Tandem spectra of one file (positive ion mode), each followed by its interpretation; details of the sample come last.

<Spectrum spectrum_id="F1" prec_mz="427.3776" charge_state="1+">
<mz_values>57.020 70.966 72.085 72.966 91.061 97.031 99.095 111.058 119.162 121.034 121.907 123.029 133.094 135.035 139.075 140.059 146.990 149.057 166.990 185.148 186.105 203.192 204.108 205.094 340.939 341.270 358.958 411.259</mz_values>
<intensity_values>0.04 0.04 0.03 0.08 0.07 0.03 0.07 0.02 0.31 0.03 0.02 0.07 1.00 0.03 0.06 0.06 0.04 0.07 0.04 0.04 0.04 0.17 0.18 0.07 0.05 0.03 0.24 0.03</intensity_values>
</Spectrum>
Ion formula probably C26H51O4+. A better scan would help confirm this. Some main peaks are unassigned, so the spectrum may be mixed. RT 12.4 min.

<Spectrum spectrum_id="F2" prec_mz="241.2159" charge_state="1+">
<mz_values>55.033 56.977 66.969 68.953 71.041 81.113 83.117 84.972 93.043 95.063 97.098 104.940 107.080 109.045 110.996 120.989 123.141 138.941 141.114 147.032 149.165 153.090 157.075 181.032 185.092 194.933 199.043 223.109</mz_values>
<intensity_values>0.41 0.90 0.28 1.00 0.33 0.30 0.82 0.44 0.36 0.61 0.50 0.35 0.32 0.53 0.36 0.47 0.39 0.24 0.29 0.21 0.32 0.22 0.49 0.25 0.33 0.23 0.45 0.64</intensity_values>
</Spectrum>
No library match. No confident formula. RT 12.4 min.

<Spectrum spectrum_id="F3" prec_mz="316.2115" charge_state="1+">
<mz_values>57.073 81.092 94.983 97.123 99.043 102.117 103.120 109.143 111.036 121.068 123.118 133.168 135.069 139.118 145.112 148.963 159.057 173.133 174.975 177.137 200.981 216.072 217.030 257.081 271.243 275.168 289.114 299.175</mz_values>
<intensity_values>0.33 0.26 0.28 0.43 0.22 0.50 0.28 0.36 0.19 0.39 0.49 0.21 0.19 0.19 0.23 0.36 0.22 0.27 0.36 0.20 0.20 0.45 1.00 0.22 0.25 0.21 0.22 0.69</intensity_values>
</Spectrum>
Ion formula probably C16H30NO5+. A better scan would help confirm this. Some main peaks are unassigned, so the spectrum may be mixed. RT 12.4 min.

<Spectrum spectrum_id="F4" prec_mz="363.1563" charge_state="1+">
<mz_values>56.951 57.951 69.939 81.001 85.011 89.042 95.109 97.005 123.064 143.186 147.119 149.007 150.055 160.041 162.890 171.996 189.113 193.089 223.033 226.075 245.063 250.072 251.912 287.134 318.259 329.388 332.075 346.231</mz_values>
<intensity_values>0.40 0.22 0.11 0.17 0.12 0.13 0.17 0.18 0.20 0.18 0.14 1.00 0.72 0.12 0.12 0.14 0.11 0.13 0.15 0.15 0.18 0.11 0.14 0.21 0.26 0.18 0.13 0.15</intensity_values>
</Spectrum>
Ion formula probably C21H24NaO4+. This ion alone may not settle the call. Some main peaks are unassigned, so the spectrum may be mixed. RT 12.4 min.

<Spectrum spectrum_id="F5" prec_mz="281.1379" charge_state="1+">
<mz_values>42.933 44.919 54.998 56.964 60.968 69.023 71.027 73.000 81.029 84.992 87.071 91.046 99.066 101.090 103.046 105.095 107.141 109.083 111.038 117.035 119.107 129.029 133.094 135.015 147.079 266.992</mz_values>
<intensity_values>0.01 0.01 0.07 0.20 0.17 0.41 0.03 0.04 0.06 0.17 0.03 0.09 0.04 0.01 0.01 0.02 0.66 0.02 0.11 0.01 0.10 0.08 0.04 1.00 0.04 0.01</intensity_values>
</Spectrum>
Ion formula probably C15H21O5+. A better scan would help confirm this. Some main peaks are unassigned, so the spectrum may be mixed. RT 12.4 min.

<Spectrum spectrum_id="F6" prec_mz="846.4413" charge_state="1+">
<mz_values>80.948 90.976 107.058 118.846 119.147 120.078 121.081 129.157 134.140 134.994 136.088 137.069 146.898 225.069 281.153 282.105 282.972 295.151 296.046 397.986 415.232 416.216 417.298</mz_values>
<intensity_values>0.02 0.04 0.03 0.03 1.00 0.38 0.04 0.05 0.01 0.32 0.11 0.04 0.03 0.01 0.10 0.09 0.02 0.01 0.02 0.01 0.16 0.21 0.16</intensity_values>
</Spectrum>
Ion formula probably C48H64NO12+. This ion alone may not settle the call. RT 12.4 min.

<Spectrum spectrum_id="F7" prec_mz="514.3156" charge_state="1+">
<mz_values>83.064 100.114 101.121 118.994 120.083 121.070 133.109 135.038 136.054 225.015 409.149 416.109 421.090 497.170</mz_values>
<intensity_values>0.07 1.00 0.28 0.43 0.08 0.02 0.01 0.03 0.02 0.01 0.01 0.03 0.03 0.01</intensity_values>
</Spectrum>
Ion formula probably C30H44NO6+. A better scan would help confirm this. Some main peaks are unassigned, so the spectrum may be mixed. RT 12.4 min.

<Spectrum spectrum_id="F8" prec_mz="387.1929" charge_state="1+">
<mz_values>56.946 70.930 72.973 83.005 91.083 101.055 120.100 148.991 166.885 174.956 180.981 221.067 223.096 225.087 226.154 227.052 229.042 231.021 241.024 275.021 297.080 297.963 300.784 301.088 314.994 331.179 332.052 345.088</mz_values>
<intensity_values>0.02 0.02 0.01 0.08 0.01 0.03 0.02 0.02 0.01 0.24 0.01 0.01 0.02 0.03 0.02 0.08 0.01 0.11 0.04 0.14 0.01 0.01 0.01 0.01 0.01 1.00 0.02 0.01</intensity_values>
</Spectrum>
Ion formula probably C21H27N2O5+. A better scan would help confirm this. RT 12.4 min.

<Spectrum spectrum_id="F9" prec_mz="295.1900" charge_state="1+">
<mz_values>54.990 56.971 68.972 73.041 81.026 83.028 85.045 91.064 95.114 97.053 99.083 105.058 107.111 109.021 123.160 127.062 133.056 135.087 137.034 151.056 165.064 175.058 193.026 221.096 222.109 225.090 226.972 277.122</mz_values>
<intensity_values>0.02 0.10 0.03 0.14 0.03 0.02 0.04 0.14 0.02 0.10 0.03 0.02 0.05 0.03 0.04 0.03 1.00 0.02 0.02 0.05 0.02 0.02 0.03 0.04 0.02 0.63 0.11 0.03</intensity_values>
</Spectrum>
Likely siloxane background ion. A better scan would help confirm this. Estimated probability 0.93. RT 12.4 min.

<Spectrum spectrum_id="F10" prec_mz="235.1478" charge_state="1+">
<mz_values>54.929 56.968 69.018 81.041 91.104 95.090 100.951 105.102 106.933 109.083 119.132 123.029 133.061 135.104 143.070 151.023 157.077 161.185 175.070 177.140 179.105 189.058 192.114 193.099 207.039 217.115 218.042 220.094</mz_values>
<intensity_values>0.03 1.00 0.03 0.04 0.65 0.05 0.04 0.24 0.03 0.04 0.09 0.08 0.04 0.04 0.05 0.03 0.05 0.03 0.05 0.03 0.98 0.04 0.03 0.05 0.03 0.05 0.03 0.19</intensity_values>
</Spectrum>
Ion formula probably C18H19+. A better scan would help confirm this. Some main peaks are unassigned, so the spectrum may be mixed. RT 12.4 min.

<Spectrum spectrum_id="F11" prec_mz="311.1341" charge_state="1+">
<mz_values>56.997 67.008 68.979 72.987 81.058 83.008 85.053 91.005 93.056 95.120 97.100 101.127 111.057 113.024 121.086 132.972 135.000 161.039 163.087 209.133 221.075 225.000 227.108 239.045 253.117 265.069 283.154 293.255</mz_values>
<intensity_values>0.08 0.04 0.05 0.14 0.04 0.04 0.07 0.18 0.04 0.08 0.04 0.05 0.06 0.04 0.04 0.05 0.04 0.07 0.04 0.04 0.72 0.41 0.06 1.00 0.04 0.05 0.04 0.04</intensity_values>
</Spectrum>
Likely siloxane background ion. A better scan would help confirm this. Estimated probability 0.93. RT 12.4 min.

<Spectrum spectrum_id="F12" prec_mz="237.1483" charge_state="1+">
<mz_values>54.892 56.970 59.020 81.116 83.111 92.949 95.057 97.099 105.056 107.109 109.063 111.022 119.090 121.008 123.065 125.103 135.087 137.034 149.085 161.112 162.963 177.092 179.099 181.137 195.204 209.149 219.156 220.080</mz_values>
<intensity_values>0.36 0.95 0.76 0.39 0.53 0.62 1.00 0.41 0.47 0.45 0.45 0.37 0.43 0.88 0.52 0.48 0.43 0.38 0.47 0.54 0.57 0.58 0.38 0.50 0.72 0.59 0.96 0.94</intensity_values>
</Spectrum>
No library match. No confident formula. RT 12.4 min.

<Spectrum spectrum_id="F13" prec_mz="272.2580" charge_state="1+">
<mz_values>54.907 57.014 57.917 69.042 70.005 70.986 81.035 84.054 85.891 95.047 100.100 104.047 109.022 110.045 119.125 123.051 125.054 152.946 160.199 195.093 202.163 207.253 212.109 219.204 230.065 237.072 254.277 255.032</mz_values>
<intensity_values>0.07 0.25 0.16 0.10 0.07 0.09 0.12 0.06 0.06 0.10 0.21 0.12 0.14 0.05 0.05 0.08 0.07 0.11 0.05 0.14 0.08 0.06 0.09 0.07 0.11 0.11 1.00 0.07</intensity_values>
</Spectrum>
Ion formula probably C16H34NO2+. Some main peaks are unassigned, so the spectrum may be mixed. RT 12.4 min.

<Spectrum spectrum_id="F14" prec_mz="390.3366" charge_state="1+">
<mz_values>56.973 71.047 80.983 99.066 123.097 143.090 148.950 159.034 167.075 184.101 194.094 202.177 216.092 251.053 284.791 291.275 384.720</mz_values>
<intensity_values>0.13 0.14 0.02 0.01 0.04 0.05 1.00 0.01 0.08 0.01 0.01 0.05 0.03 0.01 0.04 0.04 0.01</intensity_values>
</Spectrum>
Ion formula C25H44NO2+; adduct and structure open. A better scan would help confirm this. Some main peaks are unassigned, so the spectrum may be mixed. RT 12.4 min.

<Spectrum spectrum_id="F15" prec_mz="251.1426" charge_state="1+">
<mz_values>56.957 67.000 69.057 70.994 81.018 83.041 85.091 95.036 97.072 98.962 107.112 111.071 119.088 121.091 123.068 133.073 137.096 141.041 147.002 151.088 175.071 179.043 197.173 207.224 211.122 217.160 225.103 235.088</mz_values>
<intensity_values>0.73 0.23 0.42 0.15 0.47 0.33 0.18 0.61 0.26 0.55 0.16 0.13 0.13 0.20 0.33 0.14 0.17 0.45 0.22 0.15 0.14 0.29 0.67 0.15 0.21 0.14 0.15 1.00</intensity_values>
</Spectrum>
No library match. No confident formula. RT 12.4 min.

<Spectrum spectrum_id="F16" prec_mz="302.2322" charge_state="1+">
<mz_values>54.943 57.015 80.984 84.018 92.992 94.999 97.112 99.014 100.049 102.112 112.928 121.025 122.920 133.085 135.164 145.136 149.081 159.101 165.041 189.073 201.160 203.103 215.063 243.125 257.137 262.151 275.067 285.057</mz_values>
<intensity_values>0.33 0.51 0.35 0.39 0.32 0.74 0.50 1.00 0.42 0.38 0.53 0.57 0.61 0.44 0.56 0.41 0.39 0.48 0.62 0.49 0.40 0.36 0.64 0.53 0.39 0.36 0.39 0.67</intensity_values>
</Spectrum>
Ion formula probably C16H32NO4+. A better scan would help confirm this. Some main peaks are unassigned, so the spectrum may be mixed. RT 12.5 min.

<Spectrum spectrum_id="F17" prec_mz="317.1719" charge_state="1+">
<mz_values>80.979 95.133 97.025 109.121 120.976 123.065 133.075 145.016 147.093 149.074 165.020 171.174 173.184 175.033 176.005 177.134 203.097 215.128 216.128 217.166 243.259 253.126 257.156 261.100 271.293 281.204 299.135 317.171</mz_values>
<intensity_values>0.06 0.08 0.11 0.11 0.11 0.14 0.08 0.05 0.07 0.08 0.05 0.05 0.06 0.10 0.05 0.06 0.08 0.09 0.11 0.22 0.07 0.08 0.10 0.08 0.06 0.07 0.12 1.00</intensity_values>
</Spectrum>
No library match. No confident formula. RT 12.5 min.

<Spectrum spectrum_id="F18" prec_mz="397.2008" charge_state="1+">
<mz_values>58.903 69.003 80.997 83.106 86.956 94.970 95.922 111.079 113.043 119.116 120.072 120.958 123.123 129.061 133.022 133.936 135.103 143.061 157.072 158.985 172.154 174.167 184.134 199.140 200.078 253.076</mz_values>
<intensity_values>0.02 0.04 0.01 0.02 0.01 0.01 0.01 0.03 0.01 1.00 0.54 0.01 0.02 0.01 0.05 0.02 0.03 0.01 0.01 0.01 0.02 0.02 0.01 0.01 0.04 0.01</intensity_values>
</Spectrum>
Ion formula C24H29O5+; adduct and structure open. A better scan would help confirm this. Some main peaks are unassigned, so the spectrum may be mixed. RT 12.5 min.

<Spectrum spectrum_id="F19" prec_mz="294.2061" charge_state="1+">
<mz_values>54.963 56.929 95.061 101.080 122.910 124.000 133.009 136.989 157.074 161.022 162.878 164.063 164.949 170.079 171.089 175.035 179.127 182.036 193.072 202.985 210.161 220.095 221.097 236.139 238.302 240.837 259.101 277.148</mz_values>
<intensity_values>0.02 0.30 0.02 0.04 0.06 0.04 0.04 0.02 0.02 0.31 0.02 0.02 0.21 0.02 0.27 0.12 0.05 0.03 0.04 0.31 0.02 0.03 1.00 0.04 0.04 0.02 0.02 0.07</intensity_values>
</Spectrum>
Ion formula C17H28NO3+; adduct and structure open. A better scan would help confirm this. Some main peaks are unassigned, so the spectrum may be mixed. RT 12.5 min.

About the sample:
Organism or sample type: Homo sapiens
Instrument: Orbitrap Eclipse
Method: MS/MS in quadrupole linear ion trap
Material: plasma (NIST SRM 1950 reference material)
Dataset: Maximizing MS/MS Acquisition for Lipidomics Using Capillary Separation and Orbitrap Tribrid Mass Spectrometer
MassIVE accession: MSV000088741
